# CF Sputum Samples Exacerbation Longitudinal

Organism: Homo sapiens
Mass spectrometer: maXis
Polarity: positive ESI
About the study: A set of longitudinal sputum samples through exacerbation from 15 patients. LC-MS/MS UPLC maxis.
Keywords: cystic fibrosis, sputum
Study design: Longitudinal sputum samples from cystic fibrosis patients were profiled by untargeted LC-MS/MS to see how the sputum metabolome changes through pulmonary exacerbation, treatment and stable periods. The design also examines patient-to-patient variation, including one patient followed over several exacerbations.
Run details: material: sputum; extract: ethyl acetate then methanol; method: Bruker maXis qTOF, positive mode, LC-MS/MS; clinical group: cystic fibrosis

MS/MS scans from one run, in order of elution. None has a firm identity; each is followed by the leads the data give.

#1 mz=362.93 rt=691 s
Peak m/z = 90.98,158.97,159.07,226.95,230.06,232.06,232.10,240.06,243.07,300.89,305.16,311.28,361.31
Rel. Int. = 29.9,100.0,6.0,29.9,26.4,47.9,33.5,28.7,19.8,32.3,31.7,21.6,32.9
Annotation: Likely inorganic or metal-containing ion. This scan alone may not settle the call.

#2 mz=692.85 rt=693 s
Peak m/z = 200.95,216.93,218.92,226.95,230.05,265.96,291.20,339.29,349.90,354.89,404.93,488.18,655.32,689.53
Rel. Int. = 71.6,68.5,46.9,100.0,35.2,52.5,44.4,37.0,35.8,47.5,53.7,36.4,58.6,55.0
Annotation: Likely inorganic or metal-containing ion.

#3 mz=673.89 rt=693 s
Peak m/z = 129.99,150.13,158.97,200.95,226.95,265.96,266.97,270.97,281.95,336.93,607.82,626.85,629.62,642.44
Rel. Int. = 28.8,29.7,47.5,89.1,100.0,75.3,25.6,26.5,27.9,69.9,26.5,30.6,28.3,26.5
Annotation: Likely inorganic or metal-containing ion.

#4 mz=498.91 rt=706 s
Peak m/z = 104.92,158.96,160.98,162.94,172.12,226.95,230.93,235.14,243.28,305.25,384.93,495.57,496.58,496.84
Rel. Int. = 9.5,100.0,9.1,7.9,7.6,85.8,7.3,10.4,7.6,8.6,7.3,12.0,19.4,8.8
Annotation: Likely inorganic or metal-containing ion.

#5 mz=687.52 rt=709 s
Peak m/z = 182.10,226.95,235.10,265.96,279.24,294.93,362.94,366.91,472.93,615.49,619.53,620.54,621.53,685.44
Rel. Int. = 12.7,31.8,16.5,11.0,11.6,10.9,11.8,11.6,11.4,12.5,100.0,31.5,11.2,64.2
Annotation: Likely inorganic or metal-containing ion.

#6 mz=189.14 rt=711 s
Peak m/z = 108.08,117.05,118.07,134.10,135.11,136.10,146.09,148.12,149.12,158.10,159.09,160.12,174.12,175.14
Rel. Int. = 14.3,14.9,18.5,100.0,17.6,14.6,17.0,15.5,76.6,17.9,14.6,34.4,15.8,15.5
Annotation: The ion is C12H17N2+.

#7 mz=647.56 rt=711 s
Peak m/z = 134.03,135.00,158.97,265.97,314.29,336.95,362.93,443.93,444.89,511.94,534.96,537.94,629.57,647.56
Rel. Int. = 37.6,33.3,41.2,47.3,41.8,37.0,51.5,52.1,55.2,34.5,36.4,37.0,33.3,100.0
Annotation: Likely inorganic or metal-containing ion.

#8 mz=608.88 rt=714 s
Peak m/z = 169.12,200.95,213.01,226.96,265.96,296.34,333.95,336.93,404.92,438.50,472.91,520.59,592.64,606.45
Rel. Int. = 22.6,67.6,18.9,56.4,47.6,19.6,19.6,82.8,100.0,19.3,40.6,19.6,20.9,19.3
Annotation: Likely inorganic or metal-containing ion.

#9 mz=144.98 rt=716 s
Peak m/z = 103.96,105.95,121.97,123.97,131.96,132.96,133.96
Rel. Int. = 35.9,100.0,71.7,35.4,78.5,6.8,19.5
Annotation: Likely inorganic or metal-containing ion.

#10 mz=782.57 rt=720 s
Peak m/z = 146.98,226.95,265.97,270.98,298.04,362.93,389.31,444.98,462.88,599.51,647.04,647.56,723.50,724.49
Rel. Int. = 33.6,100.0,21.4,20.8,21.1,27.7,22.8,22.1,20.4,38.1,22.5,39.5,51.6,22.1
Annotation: Best ion formula, uncertain: C42H82NNaO8P+. This ion alone may not settle the call.

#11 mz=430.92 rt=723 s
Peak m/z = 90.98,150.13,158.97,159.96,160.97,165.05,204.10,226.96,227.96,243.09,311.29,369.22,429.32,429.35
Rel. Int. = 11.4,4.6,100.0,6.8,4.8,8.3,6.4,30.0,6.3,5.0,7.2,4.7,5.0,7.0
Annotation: Likely inorganic or metal-containing ion.

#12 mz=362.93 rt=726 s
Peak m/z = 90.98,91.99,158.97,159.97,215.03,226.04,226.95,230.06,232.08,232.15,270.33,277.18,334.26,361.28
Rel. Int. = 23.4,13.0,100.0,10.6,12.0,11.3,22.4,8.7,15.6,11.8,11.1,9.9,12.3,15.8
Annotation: Likely inorganic or metal-containing ion. This scan alone may not settle the call.

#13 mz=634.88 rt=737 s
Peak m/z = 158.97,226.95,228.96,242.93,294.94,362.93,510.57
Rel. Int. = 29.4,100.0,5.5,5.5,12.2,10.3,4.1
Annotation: Likely inorganic or metal-containing ion.

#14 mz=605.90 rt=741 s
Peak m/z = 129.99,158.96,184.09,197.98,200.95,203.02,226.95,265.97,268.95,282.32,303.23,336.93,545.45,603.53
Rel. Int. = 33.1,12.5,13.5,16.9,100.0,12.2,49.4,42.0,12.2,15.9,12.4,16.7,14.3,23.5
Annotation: Likely inorganic or metal-containing ion.

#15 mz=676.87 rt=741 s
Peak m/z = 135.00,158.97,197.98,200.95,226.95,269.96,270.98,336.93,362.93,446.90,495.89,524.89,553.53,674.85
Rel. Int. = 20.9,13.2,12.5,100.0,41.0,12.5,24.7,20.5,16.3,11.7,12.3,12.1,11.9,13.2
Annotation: Likely inorganic or metal-containing ion.

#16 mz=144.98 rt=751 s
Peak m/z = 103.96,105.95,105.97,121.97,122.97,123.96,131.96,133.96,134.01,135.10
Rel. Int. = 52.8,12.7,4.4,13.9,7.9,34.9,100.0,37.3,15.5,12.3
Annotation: Likely inorganic or metal-containing ion.

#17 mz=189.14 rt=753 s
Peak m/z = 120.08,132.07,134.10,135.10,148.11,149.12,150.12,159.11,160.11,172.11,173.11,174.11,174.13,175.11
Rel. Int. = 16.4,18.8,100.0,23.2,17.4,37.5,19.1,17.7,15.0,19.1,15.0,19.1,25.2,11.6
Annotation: Best ion formula, uncertain: C12H17N2+. This scan alone may not settle the call.

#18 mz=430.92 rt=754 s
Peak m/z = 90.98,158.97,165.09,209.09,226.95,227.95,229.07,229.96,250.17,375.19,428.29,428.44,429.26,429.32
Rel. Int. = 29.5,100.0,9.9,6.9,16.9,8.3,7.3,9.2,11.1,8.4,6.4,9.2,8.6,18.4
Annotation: Likely inorganic or metal-containing ion.

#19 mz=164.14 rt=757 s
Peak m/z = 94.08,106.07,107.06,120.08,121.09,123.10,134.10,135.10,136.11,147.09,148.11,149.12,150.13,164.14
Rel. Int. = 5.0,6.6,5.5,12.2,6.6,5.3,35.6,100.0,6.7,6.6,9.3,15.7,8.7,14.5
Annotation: Ion C11H18N+, likely [M+H]+ of C11H17N; structure open.

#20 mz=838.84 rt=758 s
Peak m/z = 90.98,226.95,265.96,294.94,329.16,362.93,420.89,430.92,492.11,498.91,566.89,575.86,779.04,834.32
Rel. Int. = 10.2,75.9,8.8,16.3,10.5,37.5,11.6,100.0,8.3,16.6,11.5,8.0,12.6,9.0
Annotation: Likely salt cluster ion: C12H12O24Na13+. This scan alone may not settle the call.

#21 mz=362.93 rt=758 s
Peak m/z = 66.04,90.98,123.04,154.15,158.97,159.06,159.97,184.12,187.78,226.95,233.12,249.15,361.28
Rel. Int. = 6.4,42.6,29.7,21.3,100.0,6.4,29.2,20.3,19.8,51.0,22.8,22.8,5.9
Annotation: Likely inorganic or metal-containing ion. This scan alone may not settle the call.

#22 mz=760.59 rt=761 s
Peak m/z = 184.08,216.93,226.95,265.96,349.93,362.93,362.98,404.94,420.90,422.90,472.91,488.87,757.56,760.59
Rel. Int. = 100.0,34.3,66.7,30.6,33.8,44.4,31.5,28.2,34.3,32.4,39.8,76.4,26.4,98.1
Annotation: A weak lead: PC 34:1, C42H82NO8P, [M+H]+.

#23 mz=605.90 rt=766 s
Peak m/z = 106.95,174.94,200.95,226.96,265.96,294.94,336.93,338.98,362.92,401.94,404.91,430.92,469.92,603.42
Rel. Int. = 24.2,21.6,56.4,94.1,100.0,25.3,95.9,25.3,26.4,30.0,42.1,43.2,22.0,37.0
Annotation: Likely inorganic or metal-containing ion.

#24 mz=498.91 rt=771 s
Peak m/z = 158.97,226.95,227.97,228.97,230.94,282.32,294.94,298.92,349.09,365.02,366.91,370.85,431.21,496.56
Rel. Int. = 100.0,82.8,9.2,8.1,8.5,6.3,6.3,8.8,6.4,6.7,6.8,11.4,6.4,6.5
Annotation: Likely inorganic or metal-containing ion.

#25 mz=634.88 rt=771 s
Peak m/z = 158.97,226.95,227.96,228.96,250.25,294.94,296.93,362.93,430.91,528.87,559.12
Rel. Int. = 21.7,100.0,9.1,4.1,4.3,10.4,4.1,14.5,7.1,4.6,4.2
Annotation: Likely inorganic or metal-containing ion.

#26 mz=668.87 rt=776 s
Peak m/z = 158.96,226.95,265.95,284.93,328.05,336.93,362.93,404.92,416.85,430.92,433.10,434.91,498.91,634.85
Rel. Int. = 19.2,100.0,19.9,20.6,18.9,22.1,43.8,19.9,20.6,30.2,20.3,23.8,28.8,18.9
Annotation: Likely inorganic or metal-containing ion.

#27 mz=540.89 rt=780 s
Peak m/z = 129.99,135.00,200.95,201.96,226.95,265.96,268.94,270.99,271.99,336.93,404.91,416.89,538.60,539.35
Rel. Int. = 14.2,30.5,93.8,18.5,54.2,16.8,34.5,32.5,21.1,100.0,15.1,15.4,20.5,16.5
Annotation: Likely inorganic or metal-containing ion.

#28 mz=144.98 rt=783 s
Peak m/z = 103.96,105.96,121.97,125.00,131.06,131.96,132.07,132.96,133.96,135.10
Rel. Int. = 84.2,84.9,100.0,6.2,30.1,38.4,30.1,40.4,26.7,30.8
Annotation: Likely inorganic or metal-containing ion.

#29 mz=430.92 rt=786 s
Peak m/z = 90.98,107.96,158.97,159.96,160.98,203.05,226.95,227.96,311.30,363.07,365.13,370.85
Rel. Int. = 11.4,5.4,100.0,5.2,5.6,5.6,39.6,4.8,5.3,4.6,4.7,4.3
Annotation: Likely inorganic or metal-containing ion.
